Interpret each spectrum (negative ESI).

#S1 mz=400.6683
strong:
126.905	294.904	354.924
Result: Likely inorganic or metal-containing ion. A better scan would help confirm this. It comes off at 5.7 min.

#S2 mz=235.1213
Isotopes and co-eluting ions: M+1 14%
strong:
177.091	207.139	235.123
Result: Ion formula probably C11H15N4O2-. A better scan would help confirm this. It comes off at 6.3 min.

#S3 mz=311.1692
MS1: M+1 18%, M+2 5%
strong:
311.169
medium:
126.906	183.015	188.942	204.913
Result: Ion formula probably C17H27O3S-. A better scan would help confirm this. It comes off at 6.9 min.

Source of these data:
Sample origin: Asparagopsis taxiformis
Instrument: Bruker timsTOF
Preparation in this study: Freeze-dried biomass extracted with DCM:MeOH 2:1, fractionated by VLC (B', D', F', H', I'); Kinetex C18 reversed phase, water/acetonitrile with formic acid gradient, timsTOF Pro 2, negative ESI, DDA.
This injection: time: Spring; sampling year: 2023; material: gametophyte thalli; month: 4; site: Bat galim
Title: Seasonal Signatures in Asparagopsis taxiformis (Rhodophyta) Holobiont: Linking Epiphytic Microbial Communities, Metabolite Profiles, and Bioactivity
